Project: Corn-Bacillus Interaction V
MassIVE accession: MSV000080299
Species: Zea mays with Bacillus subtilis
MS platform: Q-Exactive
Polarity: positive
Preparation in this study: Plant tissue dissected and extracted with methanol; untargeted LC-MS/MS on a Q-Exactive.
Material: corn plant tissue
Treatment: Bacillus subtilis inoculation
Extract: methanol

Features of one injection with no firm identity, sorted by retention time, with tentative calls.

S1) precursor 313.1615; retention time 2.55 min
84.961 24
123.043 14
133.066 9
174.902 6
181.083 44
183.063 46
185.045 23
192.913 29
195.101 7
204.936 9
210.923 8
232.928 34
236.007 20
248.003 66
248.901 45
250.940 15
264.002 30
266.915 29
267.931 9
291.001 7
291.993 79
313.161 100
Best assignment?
Tentative composition C14H26NaO6+. This scan alone may not settle the call. Much of the strong signal is not assigned to this ion.

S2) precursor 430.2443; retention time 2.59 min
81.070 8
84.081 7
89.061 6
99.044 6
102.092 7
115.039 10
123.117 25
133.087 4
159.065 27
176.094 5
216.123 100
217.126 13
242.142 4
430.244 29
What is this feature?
[M+H]+ of C21H35NO8, probably COC(=O)CCC(=O)OCCN1C(C)(C)CC(OC(=O)CCC(=O)OC)CC1(C)C. Likely class: Carboxylic acids and derivatives.
Candidates for C21H35NO8 [M+H]+, with the chance of each: COC(=O)CCC(=O)OCCN1C(C)(C)CC(OC(=O)CCC(=O)OC)CC1(C)C (78%); not listed (22%)
Peak assignments: 81.070 C6H9+; 84.081 C5H10N+ tetrahydropyridinium (piperidine type); 89.061 C4H9O2+ from *CCC(=O)OC; 99.044 C5H7O2+; 102.092 C5H12NO+; 115.039 C5H7O3+ from *C(=O)CCC(=O)OC; 123.117 C9H15+; 159.065 C7H11O4+ from *CCOC(=O)CCC(=O)OC; 216.123 C10H18NO4+; 430.244 C21H36NO8+ precursor

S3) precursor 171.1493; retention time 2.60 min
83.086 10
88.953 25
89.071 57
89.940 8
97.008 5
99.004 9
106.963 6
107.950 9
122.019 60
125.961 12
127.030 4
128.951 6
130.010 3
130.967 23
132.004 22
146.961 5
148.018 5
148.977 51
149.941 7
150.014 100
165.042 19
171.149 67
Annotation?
Tentative composition C9H19N2O+. This spectrum alone may not be enough to confirm it. Much of the strong signal is not assigned to this ion.

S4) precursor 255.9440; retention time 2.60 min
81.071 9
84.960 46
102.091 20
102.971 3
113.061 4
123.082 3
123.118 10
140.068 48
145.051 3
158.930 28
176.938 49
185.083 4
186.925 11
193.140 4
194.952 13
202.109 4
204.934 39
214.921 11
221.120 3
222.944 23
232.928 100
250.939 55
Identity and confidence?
Reads as inorganic or metal-containing ion.

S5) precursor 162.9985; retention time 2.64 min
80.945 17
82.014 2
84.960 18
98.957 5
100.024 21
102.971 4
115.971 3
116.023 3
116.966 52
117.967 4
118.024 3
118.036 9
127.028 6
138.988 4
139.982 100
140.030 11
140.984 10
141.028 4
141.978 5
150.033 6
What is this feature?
Reads as inorganic or metal-containing ion.

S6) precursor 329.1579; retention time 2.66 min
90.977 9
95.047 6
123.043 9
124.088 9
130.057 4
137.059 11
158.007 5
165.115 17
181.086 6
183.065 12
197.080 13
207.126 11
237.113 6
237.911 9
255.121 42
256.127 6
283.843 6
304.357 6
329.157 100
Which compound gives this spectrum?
Tentative composition C14H26NaO7+. This scan alone may not settle the call.

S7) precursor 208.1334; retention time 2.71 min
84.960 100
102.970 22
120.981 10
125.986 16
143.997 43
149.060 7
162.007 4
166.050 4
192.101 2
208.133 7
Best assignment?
Tentative composition C12H18NO2+. Much of the strong signal is not assigned to this ion.

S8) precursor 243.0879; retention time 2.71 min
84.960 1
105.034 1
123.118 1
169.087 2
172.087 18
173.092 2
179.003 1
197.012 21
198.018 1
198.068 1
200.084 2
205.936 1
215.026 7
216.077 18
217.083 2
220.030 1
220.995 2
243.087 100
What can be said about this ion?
Tentative composition C12H11N4O2+. This scan alone may not settle the call.
Peak assignments: 105.034 C7H5O+; 172.087 C10H10N3+ (loss of C2HNO2); 216.077 C11H10N3O2+ (loss of HCN); 243.087 C12H11N4O2+ precursor

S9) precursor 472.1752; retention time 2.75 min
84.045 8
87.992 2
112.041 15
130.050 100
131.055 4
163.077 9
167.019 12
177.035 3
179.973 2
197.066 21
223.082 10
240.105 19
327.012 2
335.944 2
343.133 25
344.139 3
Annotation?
Tentative composition C20H30N3O8S+.
Peak assignments: 84.045 C4H6NO+; 130.050 C5H8NO3+; 167.019 C4H7O7+; 197.066 C6H13O7+; 223.082 C8H15O7+; 240.105 C12H18NO2S+; 343.133 C15H23N2O5S+

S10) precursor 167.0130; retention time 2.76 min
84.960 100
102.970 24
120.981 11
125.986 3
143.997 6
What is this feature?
Likely calcium adduct ion: CaC5H7N2O2+.

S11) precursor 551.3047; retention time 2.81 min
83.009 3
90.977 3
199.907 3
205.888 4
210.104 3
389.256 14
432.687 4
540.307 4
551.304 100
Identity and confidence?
Ion formula C24H48NaO12+; adduct and structure open. Another ion of the same compound would help confirm this.

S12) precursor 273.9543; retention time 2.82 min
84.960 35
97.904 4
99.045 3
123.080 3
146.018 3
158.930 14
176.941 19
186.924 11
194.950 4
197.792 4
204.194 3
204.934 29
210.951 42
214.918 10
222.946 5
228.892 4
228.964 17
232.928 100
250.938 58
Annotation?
Reads as inorganic or metal-containing ion.

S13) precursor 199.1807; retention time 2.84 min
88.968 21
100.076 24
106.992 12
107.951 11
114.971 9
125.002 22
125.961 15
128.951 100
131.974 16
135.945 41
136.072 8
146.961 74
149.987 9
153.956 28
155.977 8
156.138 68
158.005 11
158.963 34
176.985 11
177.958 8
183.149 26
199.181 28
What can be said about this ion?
Tentative composition C11H23N2O+. This spectrum alone may not be enough to confirm it. Much of the strong signal is not assigned to this ion.

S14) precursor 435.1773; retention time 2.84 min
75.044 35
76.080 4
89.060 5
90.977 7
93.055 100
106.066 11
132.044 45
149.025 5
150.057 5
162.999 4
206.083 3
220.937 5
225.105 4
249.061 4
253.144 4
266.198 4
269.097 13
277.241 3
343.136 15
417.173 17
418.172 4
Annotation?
Ion C21H27N2O8+, likely [M+H]+ of C21H26N2O8; structure open. Likely class: Benzene and substituted derivatives.
Candidates for C21H26N2O8 [M+H]+, with the chance of each: O=C(Nc1ccc(Cc2ccc(NC(=O)OCC(O)CO)cc2)cc1)OCC(O)CO (in silico) (20%); O=C(Nc1ccc(Cc2ccc(NC(=O)OC(CO)CO)cc2)cc1)OC(CO)CO (3%); not listed (77%)
Peak assignments: 75.044 C3H7O2+; 89.060 C4H9O2+; 93.055 C3H9O3+; 106.066 C7H8N+; 132.044 C8H6NO+; 249.061 C9H13O8+; 253.144 C14H21O4+

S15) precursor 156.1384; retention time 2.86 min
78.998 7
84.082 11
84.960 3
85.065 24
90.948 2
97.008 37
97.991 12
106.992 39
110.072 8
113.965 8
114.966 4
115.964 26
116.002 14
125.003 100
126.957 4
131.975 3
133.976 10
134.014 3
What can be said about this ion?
Tentative composition C9H18NO+. May be an in-source fragment. Much of the strong signal is not assigned to this ion.

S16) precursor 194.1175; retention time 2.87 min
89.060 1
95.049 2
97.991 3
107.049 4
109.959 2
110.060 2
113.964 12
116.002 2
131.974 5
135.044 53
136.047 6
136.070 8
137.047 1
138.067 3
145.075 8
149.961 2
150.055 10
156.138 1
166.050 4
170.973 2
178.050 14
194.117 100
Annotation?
Ion C11H16NO2+, likely [M+H]+ of C11H15NO2; structure open.
Peak assignments: 95.049 C6H7O+ (loss of C5H9NO); 107.049 C7H7O+ (loss of C4H9NO); 110.060 C6H8NO+ (loss of C5H8O); 135.044 C8H7O2+ (loss of C3H9N); 150.055 C8H8NO2+ (loss of C3H8); 194.117 C11H16NO2+ precursor

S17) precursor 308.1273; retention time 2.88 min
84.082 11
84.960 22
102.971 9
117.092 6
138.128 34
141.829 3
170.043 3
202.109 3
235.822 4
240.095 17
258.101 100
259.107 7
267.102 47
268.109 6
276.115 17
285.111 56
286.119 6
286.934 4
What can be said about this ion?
Low-mass fragments fit 138.128 C9H16N+, 117.092 C6H13O2+, 84.082 C5H10N+. No formula scored well. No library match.

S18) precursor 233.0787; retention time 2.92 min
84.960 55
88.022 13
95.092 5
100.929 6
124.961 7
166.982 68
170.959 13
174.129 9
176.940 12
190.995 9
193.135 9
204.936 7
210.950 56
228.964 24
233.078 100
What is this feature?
Reads as inorganic or metal-containing ion. This scan alone may not settle the call.

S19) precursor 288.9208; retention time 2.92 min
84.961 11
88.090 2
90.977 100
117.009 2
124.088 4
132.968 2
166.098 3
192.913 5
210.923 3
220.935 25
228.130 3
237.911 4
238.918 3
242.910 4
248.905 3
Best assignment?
Reads as inorganic or metal-containing ion.

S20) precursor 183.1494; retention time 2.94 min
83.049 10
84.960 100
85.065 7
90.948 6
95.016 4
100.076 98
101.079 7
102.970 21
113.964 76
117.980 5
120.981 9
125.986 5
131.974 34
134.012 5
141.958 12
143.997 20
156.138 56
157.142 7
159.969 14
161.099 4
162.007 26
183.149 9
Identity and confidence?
Ion formula C10H19N2O+; adduct and structure open. This scan alone may not settle the call. Much of the strong signal is not assigned to this ion.

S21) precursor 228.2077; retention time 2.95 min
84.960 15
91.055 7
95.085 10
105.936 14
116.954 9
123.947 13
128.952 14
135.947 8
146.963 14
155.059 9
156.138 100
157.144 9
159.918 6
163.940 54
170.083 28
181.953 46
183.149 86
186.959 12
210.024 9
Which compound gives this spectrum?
Tentative composition C12H26N3O+. This scan alone may not settle the call.

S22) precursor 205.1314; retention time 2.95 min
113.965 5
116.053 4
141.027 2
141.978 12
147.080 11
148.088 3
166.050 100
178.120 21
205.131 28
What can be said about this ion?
Tentative composition C10H18N2NaO+. This scan alone may not settle the call. Much of the strong signal is not assigned to this ion.
